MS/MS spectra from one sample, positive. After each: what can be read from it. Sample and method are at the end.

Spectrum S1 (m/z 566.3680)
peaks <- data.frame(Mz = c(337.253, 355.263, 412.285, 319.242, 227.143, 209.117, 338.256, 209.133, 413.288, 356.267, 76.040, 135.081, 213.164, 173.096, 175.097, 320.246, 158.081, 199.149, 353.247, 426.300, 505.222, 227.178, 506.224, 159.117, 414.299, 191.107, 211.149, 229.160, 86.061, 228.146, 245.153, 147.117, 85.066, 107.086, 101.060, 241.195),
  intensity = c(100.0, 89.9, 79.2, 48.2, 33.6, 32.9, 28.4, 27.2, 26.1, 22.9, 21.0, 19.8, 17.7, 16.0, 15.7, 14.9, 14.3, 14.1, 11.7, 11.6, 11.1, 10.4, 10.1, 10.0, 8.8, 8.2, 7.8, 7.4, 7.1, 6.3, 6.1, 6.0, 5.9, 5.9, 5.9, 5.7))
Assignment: Fragments with one fitting formula: 159.117 C12H15+, 147.117 C11H15+, 135.081 C9H11O+, 107.086 C8H11+, 101.060 C5H9O2+, 86.061 C4H8NO+, 85.066 C5H9O+. Formula: undetermined. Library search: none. Retention time: 9.8 min.

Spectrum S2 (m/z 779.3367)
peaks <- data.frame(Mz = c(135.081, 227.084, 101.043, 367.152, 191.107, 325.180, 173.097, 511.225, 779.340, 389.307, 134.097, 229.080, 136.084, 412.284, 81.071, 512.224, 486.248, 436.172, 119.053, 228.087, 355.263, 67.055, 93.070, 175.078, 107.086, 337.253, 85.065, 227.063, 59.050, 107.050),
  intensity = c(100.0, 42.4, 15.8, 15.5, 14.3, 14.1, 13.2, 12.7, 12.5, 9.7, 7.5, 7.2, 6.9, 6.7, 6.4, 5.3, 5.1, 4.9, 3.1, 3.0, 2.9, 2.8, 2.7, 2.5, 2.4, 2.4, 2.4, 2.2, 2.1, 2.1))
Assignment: Fragments with one fitting formula: 135.081 C9H11O+, 134.097 C9H12N+, 81.071 C6H9+. Formula: undetermined. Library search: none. Retention time: 9.8 min.

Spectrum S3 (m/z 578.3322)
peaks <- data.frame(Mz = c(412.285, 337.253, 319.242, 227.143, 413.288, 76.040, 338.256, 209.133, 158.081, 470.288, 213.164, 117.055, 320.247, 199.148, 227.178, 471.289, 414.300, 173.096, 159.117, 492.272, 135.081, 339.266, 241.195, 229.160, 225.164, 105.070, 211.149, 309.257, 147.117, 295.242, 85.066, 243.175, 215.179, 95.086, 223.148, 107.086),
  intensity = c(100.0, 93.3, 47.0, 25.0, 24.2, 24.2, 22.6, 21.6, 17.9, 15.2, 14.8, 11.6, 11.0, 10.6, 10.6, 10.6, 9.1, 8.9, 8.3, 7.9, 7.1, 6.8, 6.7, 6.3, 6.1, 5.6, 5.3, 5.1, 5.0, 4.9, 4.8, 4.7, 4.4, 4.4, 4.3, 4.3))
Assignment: Fragments with one fitting formula: 159.117 C12H15+, 147.117 C11H15+, 135.081 C9H11O+, 117.055 C5H9O3+, 105.070 C8H9+. Formula: undetermined. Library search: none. Retention time: 9.8 min.

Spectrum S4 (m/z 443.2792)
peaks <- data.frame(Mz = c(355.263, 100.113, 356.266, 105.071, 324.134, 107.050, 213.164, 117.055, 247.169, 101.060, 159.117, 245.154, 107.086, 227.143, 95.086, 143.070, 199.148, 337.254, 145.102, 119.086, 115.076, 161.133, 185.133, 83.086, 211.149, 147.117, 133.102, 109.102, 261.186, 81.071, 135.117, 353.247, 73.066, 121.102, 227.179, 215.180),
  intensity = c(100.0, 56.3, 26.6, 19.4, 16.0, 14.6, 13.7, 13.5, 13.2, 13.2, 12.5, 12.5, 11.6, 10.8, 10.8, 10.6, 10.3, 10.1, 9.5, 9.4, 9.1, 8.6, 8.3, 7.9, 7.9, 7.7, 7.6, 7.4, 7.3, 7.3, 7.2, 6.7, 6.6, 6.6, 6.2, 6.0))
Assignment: Tentative composition C27H39O5+. Confidence 0.54. Retention time: 9.8 min.
Ranked candidates for C27H42O7 [M+H-2H2O]+: CC(=O)C(=O)OC1CCC2(C)C(C1)CC(O)C1C2CC(O)C2(C)C(C(C)CCC(=O)O)CCC12 0.23; COC(=O)CCC(C)C1CCC2C3C(OC=O)CC4CC(O)CCC4(C)C3CC(OC=O)C12C 0.04; something else 0.73
Peaks: 73.066 C4H9O+; 81.071 C6H9+; 83.086 C6H11+; 95.086 C7H11+; 101.060 C5H9O2+; 105.071 C8H9+; 107.050 C7H7O+; 107.086 C8H11+; 109.102 C8H13+; 115.076 C6H11O2+; 117.055 C5H9O3+; 119.086 C9H11+; 121.102 C9H13+; 133.102 C10H13+; 135.117 C10H15+; 145.102 C11H13+; 147.117 C11H15+; 159.117 C12H15+; 161.133 C12H17+; 185.133 C14H17+; 199.148 C15H19+; 211.149 C16H19+; 213.164 C16H21+; 215.180 C16H23+; 227.143 C16H19O+; 227.179 C17H23+; 245.154 C16H21O2+; 247.169 C16H23O2+; 261.186 C17H25O2+; 337.254 C24H33O+; 353.247 C24H33O2+; 355.263 C24H35O2+

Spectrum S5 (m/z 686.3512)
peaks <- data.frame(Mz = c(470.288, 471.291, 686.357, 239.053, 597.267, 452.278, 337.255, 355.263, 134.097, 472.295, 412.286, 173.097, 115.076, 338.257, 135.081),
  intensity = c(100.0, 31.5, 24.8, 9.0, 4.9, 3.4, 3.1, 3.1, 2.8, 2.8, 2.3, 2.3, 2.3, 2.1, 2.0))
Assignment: Formula candidates: C35H53NNaO11+ (score 0.15, explains 96%). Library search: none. Retention time: 9.8 min.

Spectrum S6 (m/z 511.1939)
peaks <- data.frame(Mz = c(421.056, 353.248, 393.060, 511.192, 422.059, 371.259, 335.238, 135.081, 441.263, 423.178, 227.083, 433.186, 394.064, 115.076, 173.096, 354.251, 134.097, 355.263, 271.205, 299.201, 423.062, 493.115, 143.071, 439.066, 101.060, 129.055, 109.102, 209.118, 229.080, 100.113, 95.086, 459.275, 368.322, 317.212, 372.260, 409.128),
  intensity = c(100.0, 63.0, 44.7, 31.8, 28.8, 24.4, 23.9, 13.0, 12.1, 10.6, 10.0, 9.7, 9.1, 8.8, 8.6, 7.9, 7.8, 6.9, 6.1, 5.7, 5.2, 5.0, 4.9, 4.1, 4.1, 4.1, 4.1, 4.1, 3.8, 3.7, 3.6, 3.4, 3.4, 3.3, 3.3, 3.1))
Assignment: Fragments with one fitting formula: 135.081 C9H11O+, 134.097 C9H12N+, 115.076 C6H11O2+. Formula: undetermined. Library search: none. Retention time: 9.9 min.

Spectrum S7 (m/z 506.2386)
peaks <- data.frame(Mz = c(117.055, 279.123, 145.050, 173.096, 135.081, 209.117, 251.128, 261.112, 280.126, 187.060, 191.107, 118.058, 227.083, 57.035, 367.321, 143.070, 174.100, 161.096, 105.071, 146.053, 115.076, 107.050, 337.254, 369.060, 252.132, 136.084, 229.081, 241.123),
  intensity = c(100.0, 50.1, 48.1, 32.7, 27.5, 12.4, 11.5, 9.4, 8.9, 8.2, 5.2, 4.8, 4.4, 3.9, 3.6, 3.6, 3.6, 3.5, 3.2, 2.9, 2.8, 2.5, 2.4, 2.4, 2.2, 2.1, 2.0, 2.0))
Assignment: Tentative composition C26H36NO9+. This ion alone may not settle the call. Confidence 0.65. Retention time: 9.9 min.
Peaks: 117.055 C5H9O3+; 135.081 C9H11O+; 145.050 C6H9O4+; 173.096 C12H13O+; 187.060 C8H11O5+; 191.107 C12H15O2+; 209.117 C12H17O3+; 251.128 C14H19O4+; 261.112 C15H17O4+; 279.123 C15H19O5+

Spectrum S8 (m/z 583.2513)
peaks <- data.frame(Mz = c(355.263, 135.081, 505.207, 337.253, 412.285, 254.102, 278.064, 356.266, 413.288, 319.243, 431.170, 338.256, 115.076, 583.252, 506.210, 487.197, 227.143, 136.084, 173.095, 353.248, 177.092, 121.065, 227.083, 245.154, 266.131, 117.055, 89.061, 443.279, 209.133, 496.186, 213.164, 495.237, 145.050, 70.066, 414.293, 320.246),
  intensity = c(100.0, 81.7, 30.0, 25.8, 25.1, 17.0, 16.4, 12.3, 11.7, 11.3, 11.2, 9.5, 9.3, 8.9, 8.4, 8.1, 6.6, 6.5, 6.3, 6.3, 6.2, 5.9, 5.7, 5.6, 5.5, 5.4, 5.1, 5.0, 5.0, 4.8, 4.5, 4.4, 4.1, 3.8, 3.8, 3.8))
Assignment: Tentative composition C30H40NaO10+. Confidence 0.60. Retention time: 9.9 min.
Peaks: 89.061 C4H9O2+; 115.076 C6H11O2+; 117.055 C5H9O3+; 121.065 C8H9O+; 135.081 C9H11O+; 145.050 C6H9O4+; 177.092 C11H13O2+; 209.133 C16H17+; 213.164 C16H21+; 227.143 C16H19O+; 245.154 C16H21O2+; 278.064 C10H14O9+•; 319.243 C24H31+; 337.253 C24H33O+; 505.207 C24H34NaO10+; 583.252 C30H40NaO10+ (precursor)

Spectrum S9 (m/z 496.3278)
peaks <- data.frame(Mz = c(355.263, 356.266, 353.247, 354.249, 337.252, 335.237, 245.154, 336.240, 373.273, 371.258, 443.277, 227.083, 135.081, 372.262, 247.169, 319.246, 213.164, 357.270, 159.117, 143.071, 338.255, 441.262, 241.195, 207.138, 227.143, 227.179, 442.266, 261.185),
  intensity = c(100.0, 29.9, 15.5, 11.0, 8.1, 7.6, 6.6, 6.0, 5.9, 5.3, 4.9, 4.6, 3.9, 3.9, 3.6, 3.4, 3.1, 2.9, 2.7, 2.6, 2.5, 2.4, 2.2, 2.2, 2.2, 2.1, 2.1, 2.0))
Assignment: Tentatively CC(=O)C(=O)OC1CCC2(C)C(C1)CC(O)C1C2CC(O)C2(C)C(C(C)CCC(=O)O)CCC12 or a related isomer (C27H42O7, [M+NH4]+). Class: Steroids and steroid derivatives. Confidence 0.51. Retention time: 9.9 min.
Ranked candidates for C27H42O7 [M+NH4]+: CC(=O)C(=O)OC1CCC2(C)C(C1)CC(O)C1C2CC(O)C2(C)C(C(C)CCC(=O)O)CCC12 0.23; COC(=O)CCC(C)C1CCC2C3C(OC=O)CC4CC(O)CCC4(C)C3CC(OC=O)C12C 0.03; something else 0.74
Peaks: 245.154 C16H21O2+; 335.237 C24H31O+; 336.240 C16H34NO6+; 337.252 C24H33O+; 353.247 C24H33O2+; 354.249 C16H36NO7+; 355.263 C24H35O2+; 371.258 C24H35O3+

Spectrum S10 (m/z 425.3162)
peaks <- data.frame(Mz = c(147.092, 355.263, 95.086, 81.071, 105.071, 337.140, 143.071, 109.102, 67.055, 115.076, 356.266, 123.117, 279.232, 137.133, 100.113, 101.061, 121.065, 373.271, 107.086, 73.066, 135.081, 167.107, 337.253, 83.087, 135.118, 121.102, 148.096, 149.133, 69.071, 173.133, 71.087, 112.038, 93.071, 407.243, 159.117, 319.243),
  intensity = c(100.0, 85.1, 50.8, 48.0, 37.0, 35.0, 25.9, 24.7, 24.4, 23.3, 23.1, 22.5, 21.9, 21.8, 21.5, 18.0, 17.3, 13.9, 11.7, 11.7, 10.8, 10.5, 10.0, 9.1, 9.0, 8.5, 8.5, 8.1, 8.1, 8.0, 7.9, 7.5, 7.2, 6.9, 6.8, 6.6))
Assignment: Formula candidates: C27H41N2O2+ (score 0.52, explains 74%). If right, neutral C27H40N2O2, [M+H]+. If C27H41N2O2+: peaks explained: 355.263 C24H35O2+, 337.253 C24H33O+, 319.243 C24H31+, 279.232 C18H31O2+, 173.133 C13H17+, 167.107 C10H15O2+, 159.117 C12H15+, 149.133 C11H17+, 147.092 C9H11N2+, 137.133 C10H17+, 135.118 C10H15+, 135.081 C9H11O+, 123.117 C9H15+, 121.102 C9H13+, 121.065 C8H9O+, 115.076 C6H11O2+, 109.102 C8H13+, 107.086 C8H11+, 105.071 C8H9+, 101.061 C5H9O2+, 100.113 C6H14N+, 95.086 C7H11+, 93.071 C7H9+, 83.087 C6H11+, 81.071 C6H9+, 73.066 C4H9O+, 71.087 C5H11+, 69.071 C5H9+, 67.055 C5H7+. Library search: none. Retention time: 9.9 min.

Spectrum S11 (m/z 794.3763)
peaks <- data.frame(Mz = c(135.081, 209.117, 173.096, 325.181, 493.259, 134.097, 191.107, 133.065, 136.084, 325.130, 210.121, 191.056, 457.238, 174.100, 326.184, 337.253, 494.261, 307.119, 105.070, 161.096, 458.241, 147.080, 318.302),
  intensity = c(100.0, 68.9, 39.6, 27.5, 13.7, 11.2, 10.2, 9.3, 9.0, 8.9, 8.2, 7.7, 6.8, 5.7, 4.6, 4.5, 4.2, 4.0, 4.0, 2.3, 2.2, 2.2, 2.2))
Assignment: Fragments with one fitting formula: 135.081 C9H11O+, 134.097 C9H12N+. Formula: undetermined. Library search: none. Retention time: 10.0 min.

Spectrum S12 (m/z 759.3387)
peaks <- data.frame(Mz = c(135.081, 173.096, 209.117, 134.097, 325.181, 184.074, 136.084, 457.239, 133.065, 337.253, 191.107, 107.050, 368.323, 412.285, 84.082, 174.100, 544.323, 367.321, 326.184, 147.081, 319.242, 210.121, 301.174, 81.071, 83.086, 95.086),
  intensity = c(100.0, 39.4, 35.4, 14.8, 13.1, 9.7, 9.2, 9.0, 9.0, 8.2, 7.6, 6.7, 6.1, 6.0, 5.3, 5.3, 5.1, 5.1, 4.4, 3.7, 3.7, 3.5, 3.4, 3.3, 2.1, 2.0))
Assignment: Fragments with one fitting formula: 135.081 C9H11O+, 134.097 C9H12N+, 107.050 C7H7O+, 84.082 C5H10N+. Formula: undetermined. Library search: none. Retention time: 10.0 min.

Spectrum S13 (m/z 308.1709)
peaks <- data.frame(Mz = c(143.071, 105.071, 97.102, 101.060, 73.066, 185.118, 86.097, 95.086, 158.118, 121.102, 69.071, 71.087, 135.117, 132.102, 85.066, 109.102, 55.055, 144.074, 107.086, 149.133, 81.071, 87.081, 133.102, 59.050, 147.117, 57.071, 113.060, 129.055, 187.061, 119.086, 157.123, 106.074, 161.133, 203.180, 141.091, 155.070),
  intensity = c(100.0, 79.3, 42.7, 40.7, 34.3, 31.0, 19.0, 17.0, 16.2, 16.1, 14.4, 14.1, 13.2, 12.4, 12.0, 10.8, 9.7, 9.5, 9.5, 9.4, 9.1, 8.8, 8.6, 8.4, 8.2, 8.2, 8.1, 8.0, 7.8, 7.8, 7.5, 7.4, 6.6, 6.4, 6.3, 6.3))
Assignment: Likely formula C13H22O7 ([M+NH4]+, ion C13H26NO7+). Confidence 0.85. Retention time: 10.0 min.
Peaks: 55.055 C4H7+; 57.071 C4H9+; 69.071 C5H9+; 71.087 C5H11+; 73.066 C4H9O+; 81.071 C6H9+; 85.066 C5H9O+; 87.081 C5H11O+; 95.086 C7H11+; 97.102 C7H13+; 101.060 C5H9O2+; 105.071 C8H9+; 107.086 C8H11+; 109.102 C8H13+; 113.060 C6H9O2+; 119.086 C9H11+; 121.102 C9H13+; 129.055 C6H9O3+; 133.102 C10H13+; 135.117 C10H15+; 141.091 C8H13O2+; 147.117 C11H15+; 149.133 C11H17+; 155.070 C8H11O3+; 157.123 C9H17O2+; 158.118 C8H16NO2+; 161.133 C12H17+; 185.118 C10H17O3+

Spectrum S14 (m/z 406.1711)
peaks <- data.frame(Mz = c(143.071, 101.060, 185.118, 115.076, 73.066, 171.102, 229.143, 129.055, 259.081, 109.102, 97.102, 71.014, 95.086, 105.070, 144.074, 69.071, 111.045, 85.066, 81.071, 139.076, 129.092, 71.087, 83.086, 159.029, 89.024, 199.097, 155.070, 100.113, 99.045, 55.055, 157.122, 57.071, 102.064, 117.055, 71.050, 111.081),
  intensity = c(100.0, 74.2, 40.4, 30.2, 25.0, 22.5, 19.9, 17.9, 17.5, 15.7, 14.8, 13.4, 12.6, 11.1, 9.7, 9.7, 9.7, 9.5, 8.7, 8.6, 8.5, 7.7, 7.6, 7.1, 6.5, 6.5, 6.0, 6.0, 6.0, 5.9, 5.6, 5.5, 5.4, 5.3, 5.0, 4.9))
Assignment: Formula candidates: C17H28NO10+ (score 0.89, explains 87%). If C17H28NO10+: peaks explained: 259.081 C11H15O7+, 229.143 C12H21O4+, 199.097 C10H15O4+, 185.118 C10H17O3+, 171.102 C9H15O3+, 159.029 C6H7O5+, 157.122 C9H17O2+, 155.070 C8H11O3+, 139.076 C8H11O2+, 129.092 C7H13O2+, 129.055 C6H9O3+, 117.055 C5H9O3+, 115.076 C6H11O2+, 111.081 C7H11O+, 111.045 C6H7O2+, 109.102 C8H13+, 105.070 C8H9+, 101.060 C5H9O2+, 99.045 C5H7O2+, 97.102 C7H13+, 95.086 C7H11+, 89.024 C3H5O3+, 85.066 C5H9O+, 83.086 C6H11+, 81.071 C6H9+, 73.066 C4H9O+, 71.087 C5H11+, 71.050 C4H7O+, 71.014 C3H3O2+, 69.071 C5H9+, 57.071 C4H9+, 55.055 C4H7+. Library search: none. Retention time: 10.0 min.

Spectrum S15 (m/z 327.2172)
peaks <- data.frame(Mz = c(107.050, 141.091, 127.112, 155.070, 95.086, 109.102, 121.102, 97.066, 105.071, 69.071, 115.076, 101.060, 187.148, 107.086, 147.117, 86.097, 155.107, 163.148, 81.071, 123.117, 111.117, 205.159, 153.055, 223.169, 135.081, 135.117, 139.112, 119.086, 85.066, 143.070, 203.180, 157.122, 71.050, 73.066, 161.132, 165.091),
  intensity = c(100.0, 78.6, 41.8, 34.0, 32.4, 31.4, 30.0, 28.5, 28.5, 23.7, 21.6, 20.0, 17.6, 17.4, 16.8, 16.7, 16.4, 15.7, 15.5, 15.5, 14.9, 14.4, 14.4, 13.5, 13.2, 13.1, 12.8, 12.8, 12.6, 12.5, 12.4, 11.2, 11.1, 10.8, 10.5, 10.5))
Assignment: Fragments with one fitting formula: 163.148 C12H19+, 161.132 C12H17+, 147.117 C11H15+, 141.091 C8H13O2+, 135.117 C10H15+, 135.081 C9H11O+, 127.112 C8H15O+, 123.117 C9H15+, 121.102 C9H13+, 119.086 C9H11+, 115.076 C6H11O2+, 111.117 C8H15+, 109.102 C8H13+, 107.086 C8H11+, 107.050 C7H7O+, 105.071 C8H9+, 101.060 C5H9O2+, 97.066 C6H9O+, 95.086 C7H11+, 86.097 C5H12N+, 85.066 C5H9O+, 81.071 C6H9+. Possible markers: 86.097 (leucine or isoleucine immonium). Formula: undetermined. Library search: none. Retention time: 10.0 min.

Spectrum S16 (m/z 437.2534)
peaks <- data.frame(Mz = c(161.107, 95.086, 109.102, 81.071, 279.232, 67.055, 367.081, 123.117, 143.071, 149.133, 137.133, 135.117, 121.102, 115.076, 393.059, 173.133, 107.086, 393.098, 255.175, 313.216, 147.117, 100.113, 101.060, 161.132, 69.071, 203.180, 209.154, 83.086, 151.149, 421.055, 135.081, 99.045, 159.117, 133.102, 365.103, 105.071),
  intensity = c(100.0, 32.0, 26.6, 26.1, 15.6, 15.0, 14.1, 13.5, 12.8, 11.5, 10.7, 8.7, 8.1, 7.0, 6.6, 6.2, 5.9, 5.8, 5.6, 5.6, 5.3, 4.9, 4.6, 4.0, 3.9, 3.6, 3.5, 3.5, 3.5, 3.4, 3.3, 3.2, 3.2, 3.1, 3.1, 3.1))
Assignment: Fragments with one fitting formula: 173.133 C13H17+, 161.107 C10H13N2+, 149.133 C11H17+, 147.117 C11H15+, 137.133 C10H17+, 135.117 C10H15+, 123.117 C9H15+, 121.102 C9H13+, 115.076 C6H11O2+, 109.102 C8H13+, 107.086 C8H11+, 95.086 C7H11+, 81.071 C6H9+. Formula: undetermined. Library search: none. Retention time: 10.0 min.

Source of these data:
Organism or sample type: Fusarium fujikuroi
Acquired on: Q Exactive
Medium: high-nitrogen ICI medium (60 mM NH4NO3)
Treatment: conditioned medium of R. solanacearum GMI1000 (ralsolamycin producer)
Material: culture extract
Study: Fusarium
Keywords: Co-Culture 10% ICI 100% ICI
Repository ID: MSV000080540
